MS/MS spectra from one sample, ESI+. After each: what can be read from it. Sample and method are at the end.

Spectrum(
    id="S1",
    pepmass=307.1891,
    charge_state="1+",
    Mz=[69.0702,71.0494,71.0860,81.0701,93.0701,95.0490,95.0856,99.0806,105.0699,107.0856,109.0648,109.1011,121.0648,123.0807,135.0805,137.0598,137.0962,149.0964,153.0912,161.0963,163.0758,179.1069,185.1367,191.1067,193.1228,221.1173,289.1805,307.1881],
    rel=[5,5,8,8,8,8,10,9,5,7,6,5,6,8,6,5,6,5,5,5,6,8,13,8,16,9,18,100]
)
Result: By mass alone: 149.0964 C10H13O+, 137.0962 C9H13O+, 135.0805 C9H11O+, 123.0807 C8H11O+, 121.0648 C8H9O+, 109.1011 C8H13+, 109.0648 C7H9O+, 107.0856 C8H11+, 105.0699 C8H9+, 99.0806 C6H11O+, 95.0856 C7H11+, 93.0701 C7H9+, 81.0701 C6H9+, 71.0860 C5H11+, 71.0494 C4H7O+, 69.0702 C5H9+. Elutes at 4.6 min.

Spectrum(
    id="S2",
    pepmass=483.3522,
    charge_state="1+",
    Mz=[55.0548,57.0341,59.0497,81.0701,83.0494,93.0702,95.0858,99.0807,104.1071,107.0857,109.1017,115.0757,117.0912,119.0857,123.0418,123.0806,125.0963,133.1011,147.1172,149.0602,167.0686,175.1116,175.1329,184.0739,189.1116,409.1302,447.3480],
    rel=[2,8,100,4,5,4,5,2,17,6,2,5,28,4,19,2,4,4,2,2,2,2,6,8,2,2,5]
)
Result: [M+H]+ of C24H50O9, probably PPG (8), CC(O)COC(C)COC(C)COC(C)COC(C)COC(C)COC(C)COC(C)CO. Class: Organooxygen compounds. Confidence 0.81. Elutes at 4.6 min.
Ranked candidates for C24H50O9 [M+H]+: PPG (8), CC(O)COC(C)COC(C)COC(C)COC(C)COC(C)COC(C)COC(C)CO, p=81%; something else, p=19%
Annotated peaks: 175.1329 C9H19O3+; 133.1011 C10H13+; 125.0963 C8H13O+; 117.0912 C6H13O2+; 115.0757 C6H11O2+; 107.0857 C8H11+; 95.0858 C7H11+; 93.0702 C7H9+; 83.0494 C5H7O+; 81.0701 C6H9+; 59.0497 C3H7O+; 57.0341 C3H5O+

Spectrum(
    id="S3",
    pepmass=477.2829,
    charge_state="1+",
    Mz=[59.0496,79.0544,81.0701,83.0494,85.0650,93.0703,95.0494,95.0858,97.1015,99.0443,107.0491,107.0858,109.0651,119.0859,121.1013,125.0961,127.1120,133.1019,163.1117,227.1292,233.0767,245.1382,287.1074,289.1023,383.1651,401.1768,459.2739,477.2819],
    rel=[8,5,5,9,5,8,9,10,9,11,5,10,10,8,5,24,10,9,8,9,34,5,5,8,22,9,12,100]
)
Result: Mass differences fit H2O to 459.2739. By mass alone: 133.1019 C10H13+, 127.1120 C8H15O+, 125.0961 C8H13O+, 121.1013 C9H13+, 119.0859 C9H11+, 109.0651 C7H9O+, 107.0858 C8H11+, 107.0491 C7H7O+, 99.0443 C5H7O2+, 97.1015 C7H13+, 95.0858 C7H11+, 95.0494 C6H7O+, 93.0703 C7H9+, 85.0650 C5H9O+, 83.0494 C5H7O+, 81.0701 C6H9+, 79.0544 C6H7+, 59.0496 C3H7O+. Elutes at 4.6 min.

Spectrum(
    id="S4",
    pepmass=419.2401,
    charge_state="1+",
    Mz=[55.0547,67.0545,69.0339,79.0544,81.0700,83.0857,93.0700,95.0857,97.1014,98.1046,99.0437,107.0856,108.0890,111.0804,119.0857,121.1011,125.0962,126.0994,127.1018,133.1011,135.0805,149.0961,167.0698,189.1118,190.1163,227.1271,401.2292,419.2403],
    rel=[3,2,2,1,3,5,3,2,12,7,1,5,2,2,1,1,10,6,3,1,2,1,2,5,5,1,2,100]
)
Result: Ion formula probably C22H36NaO6+. Confidence 0.63. Elutes at 4.6 min.
Annotated peaks: 419.2403 precursor; 401.2292 C22H34NaO5+ (loss of H2O); 189.1118 C9H17O4+; 167.0698 C9H11O3+; 149.0961 C10H13O+; 135.0805 C9H11O+; 133.1011 C10H13+; 125.0962 C8H13O+; 121.1011 C9H13+; 119.0857 C9H11+; 111.0804 C7H11O+; 107.0856 C8H11+; 99.0437 C5H7O2+; 97.1014 C7H13+; 95.0857 C7H11+; 93.0700 C7H9+; 83.0857 C6H11+; 81.0700 C6H9+; 79.0544 C6H7+; 69.0339 C4H5O+; 67.0545 C5H7+; 55.0547 C4H7+

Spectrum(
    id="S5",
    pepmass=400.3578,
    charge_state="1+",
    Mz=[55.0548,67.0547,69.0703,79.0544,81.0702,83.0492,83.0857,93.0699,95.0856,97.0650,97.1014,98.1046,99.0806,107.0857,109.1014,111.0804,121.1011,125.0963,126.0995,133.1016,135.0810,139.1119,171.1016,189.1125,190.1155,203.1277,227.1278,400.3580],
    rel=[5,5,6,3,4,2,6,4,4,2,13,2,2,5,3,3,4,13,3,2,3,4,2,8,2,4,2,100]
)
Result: By mass alone: 139.1119 C9H15O+, 135.0810 C9H11O+, 133.1016 C10H13+, 125.0963 C8H13O+, 121.1011 C9H13+, 111.0804 C7H11O+, 109.1014 C8H13+, 107.0857 C8H11+, 99.0806 C6H11O+, 97.1014 C7H13+, 97.0650 C6H9O+, 95.0856 C7H11+, 93.0699 C7H9+, 83.0857 C6H11+, 83.0492 C5H7O+, 81.0702 C6H9+, 79.0544 C6H7+, 69.0703 C5H9+, 67.0547 C5H7+, 55.0548 C4H7+. Elutes at 4.6 min.

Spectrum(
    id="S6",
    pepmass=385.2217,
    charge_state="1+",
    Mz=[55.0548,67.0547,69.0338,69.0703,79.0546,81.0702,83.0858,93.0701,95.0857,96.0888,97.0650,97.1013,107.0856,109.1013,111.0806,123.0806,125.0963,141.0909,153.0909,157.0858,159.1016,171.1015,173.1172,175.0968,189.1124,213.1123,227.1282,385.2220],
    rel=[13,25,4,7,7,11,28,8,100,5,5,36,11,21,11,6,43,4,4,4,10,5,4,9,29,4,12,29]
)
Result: Ion formula probably C20H33O7+. A better scan would help confirm this. Confidence 0.70. Elutes at 4.6 min.
Annotated peaks: 385.2220 precursor; 227.1282 C12H19O4+; 189.1124 C9H17O4+; 175.0968 C8H15O4+; 173.1172 C9H17O3+; 171.1015 C9H15O3+; 159.1016 C8H15O3+; 125.0963 C8H13O+; 123.0806 C8H11O+; 111.0806 C7H11O+; 109.1013 C8H13+; 107.0856 C8H11+; 97.1013 C7H13+; 97.0650 C6H9O+; 95.0857 C7H11+; 93.0701 C7H9+; 83.0858 C6H11+; 81.0702 C6H9+; 79.0546 C6H7+; 69.0703 C5H9+; 67.0547 C5H7+; 55.0548 C4H7+

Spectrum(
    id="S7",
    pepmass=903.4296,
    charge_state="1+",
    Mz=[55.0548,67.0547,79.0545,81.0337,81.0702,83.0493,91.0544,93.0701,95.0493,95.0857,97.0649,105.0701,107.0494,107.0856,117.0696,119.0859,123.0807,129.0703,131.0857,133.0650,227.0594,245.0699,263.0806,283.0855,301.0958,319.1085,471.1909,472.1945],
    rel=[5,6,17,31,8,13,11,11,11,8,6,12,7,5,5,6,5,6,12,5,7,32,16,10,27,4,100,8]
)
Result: By mass alone: 131.0857 C10H11+, 129.0703 C10H9+, 123.0807 C8H11O+, 119.0859 C9H11+, 117.0696 C9H9+, 107.0856 C8H11+, 107.0494 C7H7O+, 105.0701 C8H9+, 97.0649 C6H9O+, 95.0857 C7H11+, 95.0493 C6H7O+, 93.0701 C7H9+, 91.0544 C7H7+, 83.0493 C5H7O+, 81.0702 C6H9+, 81.0337 C5H5O+, 79.0545 C6H7+, 67.0547 C5H7+. Elutes at 4.6 min.

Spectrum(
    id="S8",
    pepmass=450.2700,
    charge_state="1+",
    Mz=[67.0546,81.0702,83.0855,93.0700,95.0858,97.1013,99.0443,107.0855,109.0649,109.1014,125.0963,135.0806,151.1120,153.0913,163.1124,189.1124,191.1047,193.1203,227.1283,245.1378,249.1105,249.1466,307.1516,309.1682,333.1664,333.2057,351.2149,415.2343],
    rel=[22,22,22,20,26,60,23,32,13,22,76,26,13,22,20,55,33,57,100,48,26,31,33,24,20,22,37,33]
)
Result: Ion formula probably C21H40NO9+. Elutes at 4.6 min.
Annotated peaks: 415.2343 C21H35O8+ (loss of H2O + NH3); 333.2057 C20H29O4+; 245.1378 C12H21O5+; 227.1283 C12H19O4+; 189.1124 C9H17O4+; 163.1124 C11H15O+; 153.0913 C9H13O2+; 151.1120 C10H15O+; 135.0806 C9H11O+; 125.0963 C8H13O+; 109.1014 C8H13+; 109.0649 C7H9O+; 107.0855 C8H11+; 99.0443 C5H7O2+; 97.1013 C7H13+; 95.0858 C7H11+; 93.0700 C7H9+; 83.0855 C6H11+; 81.0702 C6H9+; 67.0546 C5H7+

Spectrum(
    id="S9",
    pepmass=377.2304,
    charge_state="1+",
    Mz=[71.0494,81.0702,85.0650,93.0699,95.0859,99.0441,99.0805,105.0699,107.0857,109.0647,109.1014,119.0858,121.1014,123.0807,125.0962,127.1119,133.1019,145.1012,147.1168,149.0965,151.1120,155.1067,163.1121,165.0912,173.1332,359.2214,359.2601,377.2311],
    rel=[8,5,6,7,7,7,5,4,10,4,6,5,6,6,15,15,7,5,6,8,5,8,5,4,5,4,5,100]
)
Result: Ion formula probably C22H33O5+. Confidence 0.84. Elutes at 4.6 min.
Annotated peaks: 377.2311 precursor; 359.2214 C22H31O4+ (loss of H2O); 173.1332 C13H17+; 165.0912 C10H13O2+; 163.1121 C11H15O+; 155.1067 C9H15O2+; 151.1120 C10H15O+; 149.0965 C10H13O+; 147.1168 C11H15+; 145.1012 C11H13+; 133.1019 C10H13+; 127.1119 C8H15O+; 125.0962 C8H13O+; 123.0807 C8H11O+; 121.1014 C9H13+; 119.0858 C9H11+; 109.1014 C8H13+; 109.0647 C7H9O+; 107.0857 C8H11+; 105.0699 C8H9+; 99.0805 C6H11O+; 99.0441 C5H7O2+; 95.0859 C7H11+; 93.0699 C7H9+; 85.0650 C5H9O+; 81.0702 C6H9+; 71.0494 C4H7O+

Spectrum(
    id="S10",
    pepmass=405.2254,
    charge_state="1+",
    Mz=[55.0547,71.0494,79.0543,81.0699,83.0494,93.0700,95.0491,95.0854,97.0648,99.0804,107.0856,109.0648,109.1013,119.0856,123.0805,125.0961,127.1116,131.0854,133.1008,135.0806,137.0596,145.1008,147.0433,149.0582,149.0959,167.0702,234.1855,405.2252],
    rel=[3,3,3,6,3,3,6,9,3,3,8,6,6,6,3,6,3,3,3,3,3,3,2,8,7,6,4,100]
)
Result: Ion formula probably C21H34NaO6+. A better scan would help confirm this. Confidence 0.80. Elutes at 4.6 min.
Annotated peaks: 405.2252 precursor; 167.0702 C9H11O3+; 149.0959 C10H13O+; 149.0582 C7H10NaO2+; 145.1008 C11H13+; 137.0596 C8H9O2+; 135.0806 C9H11O+; 133.1008 C10H13+; 131.0854 C10H11+; 127.1116 C8H15O+; 125.0961 C8H13O+; 123.0805 C8H11O+; 119.0856 C9H11+; 109.1013 C8H13+; 109.0648 C7H9O+; 107.0856 C8H11+; 99.0804 C6H11O+; 97.0648 C6H9O+; 95.0854 C7H11+; 95.0491 C6H7O+; 93.0700 C7H9+; 83.0494 C5H7O+; 81.0699 C6H9+; 79.0543 C6H7+; 71.0494 C4H7O+; 55.0547 C4H7+

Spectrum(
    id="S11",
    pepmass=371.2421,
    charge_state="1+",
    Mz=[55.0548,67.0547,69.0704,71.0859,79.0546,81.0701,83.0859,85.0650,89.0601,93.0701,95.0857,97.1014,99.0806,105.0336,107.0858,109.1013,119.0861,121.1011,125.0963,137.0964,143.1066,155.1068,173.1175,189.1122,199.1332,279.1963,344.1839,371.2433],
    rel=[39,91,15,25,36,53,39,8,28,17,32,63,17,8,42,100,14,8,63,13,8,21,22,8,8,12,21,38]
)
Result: Ion C20H35O6+, likely [M+H]+ of C20H34O6; structure open. A better scan would help confirm this. Confidence 0.72. Elutes at 4.6 min.
Annotated peaks: 371.2433 precursor; 279.1963 C17H27O3+ (loss of C3H8O3); 199.1332 C11H19O3+; 189.1122 C9H17O4+; 173.1175 C9H17O3+; 155.1068 C9H15O2+; 143.1066 C8H15O2+; 137.0964 C9H13O+; 125.0963 C8H13O+; 121.1011 C9H13+; 119.0861 C9H11+; 109.1013 C8H13+; 107.0858 C8H11+; 105.0336 C7H5O+; 99.0806 C6H11O+; 97.1014 C7H13+; 95.0857 C7H11+; 93.0701 C7H9+; 89.0601 C4H9O2+; 85.0650 C5H9O+; 83.0859 C6H11+; 81.0701 C6H9+; 79.0546 C6H7+; 71.0859 C5H11+; 69.0704 C5H9+; 67.0547 C5H7+; 55.0548 C4H7+

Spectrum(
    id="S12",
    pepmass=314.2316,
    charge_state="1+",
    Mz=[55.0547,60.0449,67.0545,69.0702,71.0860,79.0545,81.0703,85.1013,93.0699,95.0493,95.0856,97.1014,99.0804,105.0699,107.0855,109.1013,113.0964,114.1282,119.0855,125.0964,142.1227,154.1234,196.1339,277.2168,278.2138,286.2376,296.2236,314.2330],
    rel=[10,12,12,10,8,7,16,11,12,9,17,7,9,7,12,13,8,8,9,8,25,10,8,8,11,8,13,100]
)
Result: Ion formula probably C17H32NO4+. Confidence 0.79. Elutes at 4.6 min.
Annotated peaks: 314.2330 precursor; 296.2236 C17H30NO3+ (loss of H2O); 286.2376 C16H32NO3+ (loss of CO); 196.1339 C11H18NO2+; 154.1234 C9H16NO+; 142.1227 C8H16NO+; 125.0964 C8H13O+; 119.0855 C9H11+; 114.1282 C7H16N+; 113.0964 C7H13O+; 109.1013 C8H13+; 107.0855 C8H11+; 105.0699 C8H9+; 99.0804 C6H11O+; 97.1014 C7H13+; 95.0856 C7H11+; 95.0493 C6H7O+; 93.0699 C7H9+; 85.1013 C6H13+; 81.0703 C6H9+; 79.0545 C6H7+; 71.0860 C5H11+; 69.0702 C5H9+; 67.0545 C5H7+; 60.0449 C2H6NO+; 55.0547 C4H7+

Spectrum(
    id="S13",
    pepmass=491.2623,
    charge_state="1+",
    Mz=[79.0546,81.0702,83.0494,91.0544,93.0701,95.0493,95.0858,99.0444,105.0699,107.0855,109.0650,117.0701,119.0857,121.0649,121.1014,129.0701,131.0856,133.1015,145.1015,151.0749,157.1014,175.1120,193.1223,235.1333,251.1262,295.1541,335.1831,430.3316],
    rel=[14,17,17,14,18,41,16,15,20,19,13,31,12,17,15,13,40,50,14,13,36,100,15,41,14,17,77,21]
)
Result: By mass alone: 157.1014 C12H13+, 145.1015 C11H13+, 133.1015 C10H13+, 131.0856 C10H11+, 129.0701 C10H9+, 121.1014 C9H13+, 121.0649 C8H9O+, 119.0857 C9H11+, 117.0701 C9H9+, 109.0650 C7H9O+, 107.0855 C8H11+, 105.0699 C8H9+, 99.0444 C5H7O2+, 95.0858 C7H11+, 95.0493 C6H7O+, 93.0701 C7H9+, 91.0544 C7H7+, 83.0494 C5H7O+, 81.0702 C6H9+, 79.0546 C6H7+. Formula candidates: C25H40NaO8+ (score 0.13, explains 96%). Elutes at 4.7 min.

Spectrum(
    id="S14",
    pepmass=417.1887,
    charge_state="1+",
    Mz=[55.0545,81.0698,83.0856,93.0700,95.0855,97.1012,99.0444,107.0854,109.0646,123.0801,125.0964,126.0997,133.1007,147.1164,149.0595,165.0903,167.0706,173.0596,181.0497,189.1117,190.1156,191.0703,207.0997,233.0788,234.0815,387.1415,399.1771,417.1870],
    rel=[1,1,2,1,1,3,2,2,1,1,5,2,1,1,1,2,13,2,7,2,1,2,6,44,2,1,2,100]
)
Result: Ion formula probably C21H30NaO7+. Confidence 0.82. Elutes at 4.7 min.
Annotated peaks: 417.1870 precursor; 233.0788 C11H14NaO4+; 207.0997 C10H16NaO3+; 191.0703 C11H11O3+; 189.1117 C9H17O4+; 181.0497 C9H9O4+; 173.0596 C11H9O2+; 167.0706 C9H11O3+; 125.0964 C8H13O+; 99.0444 C5H7O2+; 97.1012 C7H13+

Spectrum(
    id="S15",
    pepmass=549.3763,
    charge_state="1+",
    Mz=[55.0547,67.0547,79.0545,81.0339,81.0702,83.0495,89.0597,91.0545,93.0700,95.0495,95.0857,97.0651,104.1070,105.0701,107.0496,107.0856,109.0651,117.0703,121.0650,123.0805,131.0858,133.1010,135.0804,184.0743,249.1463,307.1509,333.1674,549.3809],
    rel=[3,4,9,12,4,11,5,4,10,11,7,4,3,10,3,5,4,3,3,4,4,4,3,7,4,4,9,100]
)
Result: By mass alone: 133.1010 C10H13+, 131.0858 C10H11+, 123.0805 C8H11O+, 121.0650 C8H9O+, 117.0703 C9H9+, 109.0651 C7H9O+, 107.0856 C8H11+, 107.0496 C7H7O+, 105.0701 C8H9+, 104.1070 C5H14NO+, 97.0651 C6H9O+, 95.0857 C7H11+, 95.0495 C6H7O+, 93.0700 C7H9+, 91.0545 C7H7+, 89.0597 C4H9O2+, 83.0495 C5H7O+, 81.0702 C6H9+, 81.0339 C5H5O+, 79.0545 C6H7+, 67.0547 C5H7+, 55.0547 C4H7+. Often a marker: 104.1070 (choline), 91.0545 (benzyl or tropylium), 89.0597 (polyethylene glycol unit); isomers are possible. Elutes at 4.7 min.

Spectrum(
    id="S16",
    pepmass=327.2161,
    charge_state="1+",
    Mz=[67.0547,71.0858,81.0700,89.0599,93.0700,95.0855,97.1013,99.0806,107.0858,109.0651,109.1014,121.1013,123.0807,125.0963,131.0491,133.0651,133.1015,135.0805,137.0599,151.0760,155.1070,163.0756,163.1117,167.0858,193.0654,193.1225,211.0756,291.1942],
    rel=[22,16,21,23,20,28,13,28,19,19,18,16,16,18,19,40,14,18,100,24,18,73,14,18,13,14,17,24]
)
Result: Ion formula probably C18H31O5+. Confidence 0.59. Elutes at 4.7 min.
Annotated peaks: 193.1225 C12H17O2+; 167.0858 C13H11+; 163.1117 C11H15O+; 163.0756 C10H11O2+; 155.1070 C9H15O2+; 151.0760 C9H11O2+; 137.0599 C8H9O2+; 135.0805 C9H11O+; 133.1015 C10H13+; 133.0651 C9H9O+; 131.0491 C9H7O+; 125.0963 C8H13O+; 123.0807 C8H11O+; 121.1013 C9H13+; 109.1014 C8H13+; 109.0651 C7H9O+; 107.0858 C8H11+; 99.0806 C6H11O+; 97.1013 C7H13+; 95.0855 C7H11+; 93.0700 C7H9+; 81.0700 C6H9+; 71.0858 C5H11+; 67.0547 C5H7+

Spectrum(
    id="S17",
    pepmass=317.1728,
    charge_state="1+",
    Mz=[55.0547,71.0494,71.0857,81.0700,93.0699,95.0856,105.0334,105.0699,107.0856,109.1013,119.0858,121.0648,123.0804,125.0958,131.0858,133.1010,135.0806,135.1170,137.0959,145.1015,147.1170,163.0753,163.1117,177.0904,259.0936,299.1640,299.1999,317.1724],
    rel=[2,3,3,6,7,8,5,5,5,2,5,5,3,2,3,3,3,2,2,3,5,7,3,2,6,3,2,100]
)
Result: Ion formula probably C17H26NaO4+. A better scan would help confirm this. Confidence 0.83. Elutes at 4.7 min.
Annotated peaks: 317.1724 precursor; 259.0936 C13H16NaO4+ (loss of C4H10); 177.0904 C11H13O2+; 163.1117 C11H15O+; 163.0753 C10H11O2+; 147.1170 C11H15+; 145.1015 C11H13+; 137.0959 C9H13O+; 135.1170 C10H15+; 135.0806 C9H11O+; 133.1010 C10H13+; 131.0858 C10H11+; 125.0958 C8H13O+; 123.0804 C8H11O+; 121.0648 C8H9O+; 119.0858 C9H11+; 109.1013 C8H13+; 107.0856 C8H11+; 105.0699 C8H9+; 105.0334 C7H5O+; 95.0856 C7H11+; 93.0699 C7H9+; 81.0700 C6H9+; 71.0857 C5H11+; 71.0494 C4H7O+; 55.0547 C4H7+

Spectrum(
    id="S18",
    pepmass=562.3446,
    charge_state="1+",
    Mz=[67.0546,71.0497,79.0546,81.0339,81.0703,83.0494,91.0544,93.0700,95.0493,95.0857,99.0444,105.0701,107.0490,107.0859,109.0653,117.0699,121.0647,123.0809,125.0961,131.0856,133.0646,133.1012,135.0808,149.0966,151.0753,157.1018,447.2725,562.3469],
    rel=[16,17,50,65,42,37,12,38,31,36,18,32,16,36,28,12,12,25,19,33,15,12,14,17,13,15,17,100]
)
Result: By mass alone: 157.1018 C12H13+, 149.0966 C10H13O+, 135.0808 C9H11O+, 133.1012 C10H13+, 131.0856 C10H11+, 125.0961 C8H13O+, 123.0809 C8H11O+, 117.0699 C9H9+, 109.0653 C7H9O+, 107.0859 C8H11+, 105.0701 C8H9+, 99.0444 C5H7O2+, 95.0857 C7H11+, 95.0493 C6H7O+, 93.0700 C7H9+, 91.0544 C7H7+, 83.0494 C5H7O+, 81.0703 C6H9+, 81.0339 C5H5O+, 79.0546 C6H7+, 71.0497 C4H7O+, 67.0546 C5H7+. Often a marker: 91.0544 (benzyl or tropylium); isomers are possible. Formula candidates: C24H52NO13+ (score 0.14, explains 96%). Elutes at 4.7 min.

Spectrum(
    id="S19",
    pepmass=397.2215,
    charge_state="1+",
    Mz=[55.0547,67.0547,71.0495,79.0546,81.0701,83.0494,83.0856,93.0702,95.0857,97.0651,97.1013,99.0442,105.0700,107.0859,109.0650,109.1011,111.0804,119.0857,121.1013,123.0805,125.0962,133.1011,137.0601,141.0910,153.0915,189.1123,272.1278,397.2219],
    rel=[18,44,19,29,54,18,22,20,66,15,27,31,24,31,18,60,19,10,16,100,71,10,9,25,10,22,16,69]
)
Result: Ion formula probably C21H33O7+. This ion alone may not settle the call. Confidence 0.66. Elutes at 4.7 min.
Annotated peaks: 397.2219 precursor; 189.1123 C9H17O4+; 153.0915 C9H13O2+; 141.0910 C8H13O2+; 137.0601 C8H9O2+; 133.1011 C10H13+; 125.0962 C8H13O+; 123.0805 C8H11O+; 121.1013 C9H13+; 119.0857 C9H11+; 111.0804 C7H11O+; 109.1011 C8H13+; 109.0650 C7H9O+; 107.0859 C8H11+; 105.0700 C8H9+; 99.0442 C5H7O2+; 97.1013 C7H13+; 97.0651 C6H9O+; 95.0857 C7H11+; 93.0702 C7H9+; 83.0856 C6H11+; 83.0494 C5H7O+; 81.0701 C6H9+; 79.0546 C6H7+; 71.0495 C4H7O+; 67.0547 C5H7+; 55.0547 C4H7+

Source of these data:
Organism or sample type: Homo sapiens
Instrument: Q Exactive
Run details: extract: 90% methanol; material: feces; swab type: S2; method: C18 RP-UHPLC Q Exactive positive
Data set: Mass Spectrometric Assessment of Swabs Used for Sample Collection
Keywords: Swab, metabolomics, GNPS, feces
MassIVE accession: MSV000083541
